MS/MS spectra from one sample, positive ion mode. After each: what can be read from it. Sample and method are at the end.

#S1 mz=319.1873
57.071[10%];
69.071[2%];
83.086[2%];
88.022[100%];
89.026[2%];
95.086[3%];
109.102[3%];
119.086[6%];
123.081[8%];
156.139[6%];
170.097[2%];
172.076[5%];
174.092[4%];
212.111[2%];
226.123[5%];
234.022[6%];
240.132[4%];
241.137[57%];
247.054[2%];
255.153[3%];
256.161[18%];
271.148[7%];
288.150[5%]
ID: By mass alone: 123.081 C8H11O+, 119.086 C9H11+, 57.071 C4H9+. Ranked ion formulas (unconfirmed): C15H31N2OS2+, score 0.41. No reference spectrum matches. RT = 26.5 min

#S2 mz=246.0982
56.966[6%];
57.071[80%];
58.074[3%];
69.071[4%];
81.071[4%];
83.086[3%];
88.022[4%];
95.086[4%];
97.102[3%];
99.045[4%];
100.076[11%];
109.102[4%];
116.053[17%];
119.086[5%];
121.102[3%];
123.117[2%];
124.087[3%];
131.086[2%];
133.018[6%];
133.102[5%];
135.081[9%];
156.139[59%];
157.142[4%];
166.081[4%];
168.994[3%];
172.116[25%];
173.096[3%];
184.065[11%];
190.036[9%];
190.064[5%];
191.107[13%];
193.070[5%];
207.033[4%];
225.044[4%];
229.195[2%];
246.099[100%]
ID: Neutral losses: C4H8 to 190.036. Ranked ion formulas (unconfirmed): C11H20NOS2+, score 0.56. The first would be C11H19NOS2 as [M+H]+. If C11H20NOS2+: peaks explained: 190.036 C7H12NOS2+, 172.116 C9H18NS+, 156.139 C9H18NO+, 135.081 C9H11O+, 133.102 C10H13+, 119.086 C9H11+, 116.053 C5H10NS+, 109.102 C8H13+, 100.076 C5H10NO+, 95.086 C7H11+, 88.022 C3H6NS+, 83.086 C6H11+, 81.071 C6H9+, 69.071 C5H9+, 57.071 C4H9+. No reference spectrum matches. RT = 26.5 min

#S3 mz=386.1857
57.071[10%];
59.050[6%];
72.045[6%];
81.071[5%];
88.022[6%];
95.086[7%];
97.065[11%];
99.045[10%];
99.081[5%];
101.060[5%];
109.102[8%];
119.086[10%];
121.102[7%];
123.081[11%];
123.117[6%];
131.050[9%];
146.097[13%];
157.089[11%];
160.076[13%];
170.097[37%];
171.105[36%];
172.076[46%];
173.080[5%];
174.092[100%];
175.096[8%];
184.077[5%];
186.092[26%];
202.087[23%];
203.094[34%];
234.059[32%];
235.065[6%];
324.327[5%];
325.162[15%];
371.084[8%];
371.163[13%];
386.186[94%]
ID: By mass alone: 146.097 C10H12N+, 123.117 C9H15+, 123.081 C8H11O+, 121.102 C9H13+, 119.086 C9H11+, 109.102 C8H13+, 99.045 C5H7O2+, 97.065 C6H9O+, 95.086 C7H11+, 72.045 C3H6NO+, 59.050 C3H7O+, 57.071 C4H9+. No formula scored well. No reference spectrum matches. RT = 26.6 min

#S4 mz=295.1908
57.071[86%] = C4H9+;
69.071[30%] = C5H9+;
71.086[29%] = C5H11+;
81.071[39%] = C6H9+;
83.086[33%] = C6H11+;
93.071[21%] = C7H9+;
95.086[63%] = C7H11+;
97.065[46%] = C6H9O+;
99.045[45%] = C5H7O2+;
99.081[36%] = C6H11O+;
107.050[70%] = C7H7O+;
107.086[31%] = C8H11+;
109.102[66%] = C8H13+;
116.053[61%];
119.086[44%] = C9H11+;
121.102[42%] = C9H13+;
123.081[83%] = C8H11O+;
123.117[32%] = C9H15+;
135.117[27%] = C10H15+;
137.096[37%] = C9H13O+;
149.060[100%] = C9H9O2+;
149.133[81%] = C11H17+;
151.112[19%] = C10H15O+;
159.117[23%] = C12H15+;
161.133[23%] = C12H17+;
167.071[51%] = C9H11O3+;
167.994[18%];
172.076[22%];
172.116[78%];
173.119[21%];
179.143[18%] = C12H19O+;
193.123[20%] = C12H17O2+;
221.117[35%] = C13H17O3+ loss of C4H10O;
225.098[29%];
277.217[64%];
279.181[39%]
ID: Ion C17H27O4+, likely [M+H]+ of C17H26O4; structure open. Confidence 0.85. RT = 26.5 min.
Possible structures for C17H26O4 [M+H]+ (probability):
6-Gingerol, CCCCCC(O)CC(=O)CCc1ccc(O)c(OC)c1 (0.12)
other (0.88)

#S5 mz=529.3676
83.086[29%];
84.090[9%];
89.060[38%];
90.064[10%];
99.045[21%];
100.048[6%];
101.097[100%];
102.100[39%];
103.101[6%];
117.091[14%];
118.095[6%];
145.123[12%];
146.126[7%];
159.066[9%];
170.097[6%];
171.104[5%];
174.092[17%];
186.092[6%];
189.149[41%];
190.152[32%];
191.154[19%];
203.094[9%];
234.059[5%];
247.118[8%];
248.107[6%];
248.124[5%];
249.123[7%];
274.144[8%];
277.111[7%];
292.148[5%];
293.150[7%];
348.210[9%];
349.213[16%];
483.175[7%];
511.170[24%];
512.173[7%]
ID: By mass alone: 117.091 C6H13O2+, 101.097 C6H13O+, 99.045 C5H7O2+, 89.060 C4H9O2+, 83.086 C6H11+. No formula scored well. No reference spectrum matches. RT = 26.5 min

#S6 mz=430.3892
57.071[4%];
83.086[2%];
88.022[3%];
95.086[3%];
97.065[2%];
98.985[16%];
109.102[2%];
119.086[9%] = C9H11+;
123.081[3%];
133.065[3%];
135.081[9%] = C9H11O+;
147.081[2%];
161.096[9%] = C11H13O+;
171.105[2%];
173.096[8%];
174.092[7%];
190.099[7%];
191.107[21%];
203.094[2%];
207.011[2%];
234.059[2%];
254.248[2%];
263.038[3%];
263.086[3%];
307.042[5%];
311.295[100%] = C20H39O2+;
312.298[16%];
339.069[4%];
365.084[2%];
377.084[2%];
394.089[2%];
395.096[2%];
413.078[11%];
430.390[4%] = C25H52NO4+ precursor
ID: Best ion formula, uncertain: C25H52NO4+. Confidence 0.57. RT = 26.5 min

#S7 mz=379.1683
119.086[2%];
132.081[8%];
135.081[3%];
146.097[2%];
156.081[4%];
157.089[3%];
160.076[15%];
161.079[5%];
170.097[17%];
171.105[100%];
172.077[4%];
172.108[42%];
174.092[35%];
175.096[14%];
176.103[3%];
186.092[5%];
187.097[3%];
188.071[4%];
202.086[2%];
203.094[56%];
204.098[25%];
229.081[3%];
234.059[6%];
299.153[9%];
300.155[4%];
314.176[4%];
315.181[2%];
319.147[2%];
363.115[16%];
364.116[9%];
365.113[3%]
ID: By mass alone: 132.081 C9H10N+. No formula scored well. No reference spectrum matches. RT = 26.5 min

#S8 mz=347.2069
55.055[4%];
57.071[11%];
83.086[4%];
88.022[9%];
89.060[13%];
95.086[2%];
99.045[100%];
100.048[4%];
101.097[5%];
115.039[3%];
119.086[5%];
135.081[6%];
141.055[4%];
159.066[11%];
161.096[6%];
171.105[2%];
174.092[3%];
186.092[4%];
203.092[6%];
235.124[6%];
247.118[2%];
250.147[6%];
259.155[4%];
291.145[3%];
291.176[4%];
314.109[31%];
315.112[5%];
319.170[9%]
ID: By mass alone: 135.081 C9H11O+, 119.086 C9H11+, 99.045 C5H7O2+, 89.060 C4H9O2+, 57.071 C4H9+. No formula scored well. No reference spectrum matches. RT = 26.5 min

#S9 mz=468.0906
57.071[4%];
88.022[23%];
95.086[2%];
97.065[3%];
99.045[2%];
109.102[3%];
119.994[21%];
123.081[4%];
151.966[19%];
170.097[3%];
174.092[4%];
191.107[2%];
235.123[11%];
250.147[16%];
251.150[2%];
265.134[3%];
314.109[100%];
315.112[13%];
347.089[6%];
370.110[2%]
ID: Ranked ion formulas (unconfirmed): C19H22N3O7S2+, score 0.46. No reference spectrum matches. RT = 26.5 min

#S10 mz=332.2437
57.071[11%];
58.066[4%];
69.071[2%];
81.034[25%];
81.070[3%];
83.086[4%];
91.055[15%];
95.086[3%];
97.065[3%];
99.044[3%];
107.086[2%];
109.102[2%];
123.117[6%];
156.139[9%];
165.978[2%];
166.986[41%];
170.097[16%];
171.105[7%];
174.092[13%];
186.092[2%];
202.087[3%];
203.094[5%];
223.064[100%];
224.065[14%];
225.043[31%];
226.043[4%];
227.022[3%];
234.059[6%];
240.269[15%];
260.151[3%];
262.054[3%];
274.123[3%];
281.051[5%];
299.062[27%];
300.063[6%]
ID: Best ion formula, uncertain: C17H34NO5+. RT = 26.5 min

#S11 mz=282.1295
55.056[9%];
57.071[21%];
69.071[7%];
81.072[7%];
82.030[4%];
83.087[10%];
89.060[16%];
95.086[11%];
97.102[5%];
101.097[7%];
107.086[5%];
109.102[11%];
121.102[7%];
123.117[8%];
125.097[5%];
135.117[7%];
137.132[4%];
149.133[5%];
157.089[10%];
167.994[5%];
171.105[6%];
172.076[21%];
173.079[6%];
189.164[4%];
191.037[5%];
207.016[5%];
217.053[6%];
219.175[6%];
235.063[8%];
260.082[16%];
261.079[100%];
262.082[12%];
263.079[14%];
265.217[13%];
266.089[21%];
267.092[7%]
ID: By mass alone: 123.117 C9H15+, 121.102 C9H13+, 109.102 C8H13+, 101.097 C6H13O+, 95.086 C7H11+, 89.060 C4H9O2+. No formula scored well. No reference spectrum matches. RT = 26.5 min

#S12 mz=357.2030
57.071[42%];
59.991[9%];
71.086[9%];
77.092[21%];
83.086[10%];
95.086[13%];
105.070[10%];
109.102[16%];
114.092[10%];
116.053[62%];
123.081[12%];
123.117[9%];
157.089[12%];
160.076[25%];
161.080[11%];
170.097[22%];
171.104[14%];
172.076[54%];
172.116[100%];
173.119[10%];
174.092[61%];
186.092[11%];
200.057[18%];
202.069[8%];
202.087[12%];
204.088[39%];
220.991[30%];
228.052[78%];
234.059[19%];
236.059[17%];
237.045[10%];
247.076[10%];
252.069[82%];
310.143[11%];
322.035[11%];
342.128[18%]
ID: By mass alone: 123.117 C9H15+, 123.081 C8H11O+, 114.092 C6H12NO+, 109.102 C8H13+, 105.070 C8H9+, 95.086 C7H11+, 83.086 C6H11+, 71.086 C5H11+, 57.071 C4H9+. No formula scored well. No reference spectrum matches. RT = 26.5 min

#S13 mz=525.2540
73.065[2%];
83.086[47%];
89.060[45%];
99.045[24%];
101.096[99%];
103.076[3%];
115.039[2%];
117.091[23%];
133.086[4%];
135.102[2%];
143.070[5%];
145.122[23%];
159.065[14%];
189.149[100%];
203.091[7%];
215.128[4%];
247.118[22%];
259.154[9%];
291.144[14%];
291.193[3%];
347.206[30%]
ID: By mass alone: 101.096 C6H13O+, 99.045 C5H7O2+, 89.060 C4H9O2+, 83.086 C6H11+. No formula scored well. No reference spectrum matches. RT = 26.5 min

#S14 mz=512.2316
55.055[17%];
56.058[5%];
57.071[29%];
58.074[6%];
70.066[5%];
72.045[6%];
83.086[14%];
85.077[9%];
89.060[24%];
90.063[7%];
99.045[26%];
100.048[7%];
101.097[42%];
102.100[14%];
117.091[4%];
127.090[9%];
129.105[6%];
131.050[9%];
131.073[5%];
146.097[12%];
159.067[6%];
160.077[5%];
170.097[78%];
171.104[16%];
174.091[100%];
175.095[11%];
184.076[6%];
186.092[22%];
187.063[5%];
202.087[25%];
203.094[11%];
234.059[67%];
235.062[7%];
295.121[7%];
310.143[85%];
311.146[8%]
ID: By mass alone: 146.097 C10H12N+, 101.097 C6H13O+, 99.045 C5H7O2+, 89.060 C4H9O2+, 85.077 C4H9N2+, 83.086 C6H11+, 72.045 C3H6NO+, 70.066 C4H8N+, 57.071 C4H9+, 55.055 C4H7+. No formula scored well. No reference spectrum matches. RT = 26.5 min

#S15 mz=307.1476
72.082[5%] = C4H10N+;
132.081[2%];
156.081[1%];
157.089[41%] = C11H11N+•;
158.092[3%];
160.076[3%] = C10H10NO+;
170.097[8%];
171.105[38%];
172.076[46%] = C11H10NO+;
172.107[4%];
173.080[3%];
174.092[9%];
175.099[2%];
186.092[4%] = C12H12NO+;
203.094[15%] = C12H13NO2+•;
204.098[1%];
221.051[3%];
234.059[1%];
292.124[20%] = C15H20N2O2S+•;
293.127[2%];
307.148[100%] = C16H23N2O2S+ precursor
ID: Ion C16H23N2O2S+, likely [M+H]+ of C16H22N2O2S; structure open. Likely class: Naphthalenes. Confidence 0.86. RT = 26.5 min

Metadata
Source given for the study: environmental samples
Method: amino acid targeted analysis
Material: fracking fluid
Dataset: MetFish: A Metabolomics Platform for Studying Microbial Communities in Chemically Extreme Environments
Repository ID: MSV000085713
